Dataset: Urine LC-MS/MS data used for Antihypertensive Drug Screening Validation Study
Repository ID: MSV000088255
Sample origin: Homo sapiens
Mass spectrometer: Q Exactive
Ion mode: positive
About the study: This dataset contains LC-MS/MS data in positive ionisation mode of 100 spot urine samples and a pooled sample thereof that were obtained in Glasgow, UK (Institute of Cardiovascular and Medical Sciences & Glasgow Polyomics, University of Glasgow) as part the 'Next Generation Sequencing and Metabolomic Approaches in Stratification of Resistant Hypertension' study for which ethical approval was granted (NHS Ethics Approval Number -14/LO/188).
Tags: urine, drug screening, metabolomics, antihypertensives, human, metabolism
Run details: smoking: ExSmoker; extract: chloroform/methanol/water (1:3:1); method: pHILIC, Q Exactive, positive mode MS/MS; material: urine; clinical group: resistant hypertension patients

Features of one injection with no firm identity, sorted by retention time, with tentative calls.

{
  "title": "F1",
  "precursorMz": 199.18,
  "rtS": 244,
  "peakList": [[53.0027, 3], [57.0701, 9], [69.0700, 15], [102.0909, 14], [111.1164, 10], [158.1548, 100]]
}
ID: By mass alone: 111.1164 C8H15+, 69.0700 C5H9+, 57.0701 C4H9+. No formula scored well. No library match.

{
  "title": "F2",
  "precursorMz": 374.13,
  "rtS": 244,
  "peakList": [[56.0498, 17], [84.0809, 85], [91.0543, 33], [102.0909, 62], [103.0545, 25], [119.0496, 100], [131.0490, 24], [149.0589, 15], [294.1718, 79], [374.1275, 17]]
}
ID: By mass alone: 103.0545 C8H7+, 91.0543 C7H7+, 84.0809 C5H10N+, 56.0498 C3H6N+. Often a marker: 91.0543 (benzyl or tropylium), 84.0809 (lysine or pipecolate immonium); isomers are possible. No formula scored well. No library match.

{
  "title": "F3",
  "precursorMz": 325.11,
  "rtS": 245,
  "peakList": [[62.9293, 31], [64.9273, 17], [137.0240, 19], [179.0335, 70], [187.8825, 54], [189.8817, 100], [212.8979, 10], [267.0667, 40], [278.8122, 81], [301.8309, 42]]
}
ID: No formula scored well. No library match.

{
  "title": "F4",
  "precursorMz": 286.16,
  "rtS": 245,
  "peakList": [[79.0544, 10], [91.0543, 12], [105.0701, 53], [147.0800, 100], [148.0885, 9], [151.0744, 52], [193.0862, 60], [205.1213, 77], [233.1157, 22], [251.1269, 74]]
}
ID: By mass alone: 105.0701 C8H9+, 91.0543 C7H7+, 79.0544 C6H7+. No formula scored well. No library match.

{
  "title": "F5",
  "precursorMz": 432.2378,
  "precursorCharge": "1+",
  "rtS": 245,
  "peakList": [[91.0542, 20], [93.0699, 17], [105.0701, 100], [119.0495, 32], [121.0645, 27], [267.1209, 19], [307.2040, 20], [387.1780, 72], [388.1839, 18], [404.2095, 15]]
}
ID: By mass alone: 121.0645 C8H9O+, 105.0701 C8H9+, 93.0699 C7H9+, 91.0542 C7H7+. Often a marker: 91.0542 (benzyl or tropylium); isomers are possible. No formula scored well. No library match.

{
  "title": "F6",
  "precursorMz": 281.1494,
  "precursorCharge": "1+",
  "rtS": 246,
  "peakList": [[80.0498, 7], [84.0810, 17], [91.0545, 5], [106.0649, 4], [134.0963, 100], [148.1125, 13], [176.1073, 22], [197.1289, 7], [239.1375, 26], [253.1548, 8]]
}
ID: By mass alone: 148.1125 C10H14N+, 134.0963 C9H12N+, 84.0810 C5H10N+, 80.0498 C5H6N+. Often a marker: 84.0810 (lysine or pipecolate immonium); isomers are possible. No formula scored well. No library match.

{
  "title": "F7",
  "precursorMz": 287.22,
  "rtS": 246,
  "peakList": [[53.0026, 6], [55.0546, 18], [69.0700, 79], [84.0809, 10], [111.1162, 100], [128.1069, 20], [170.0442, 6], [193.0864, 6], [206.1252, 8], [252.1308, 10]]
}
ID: By mass alone: 84.0809 C5H10N+, 69.0700 C5H9+, 55.0546 C4H7+. No formula scored well. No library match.

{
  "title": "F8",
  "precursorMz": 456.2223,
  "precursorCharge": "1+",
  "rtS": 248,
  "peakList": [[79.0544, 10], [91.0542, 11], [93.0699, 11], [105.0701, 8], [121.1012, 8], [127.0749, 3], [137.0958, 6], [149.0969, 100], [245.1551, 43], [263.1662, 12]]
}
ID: By mass alone: 137.0958 C9H13O+, 121.1012 C9H13+, 105.0701 C8H9+, 93.0699 C7H9+, 91.0542 C7H7+, 79.0544 C6H7+. No formula scored well. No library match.
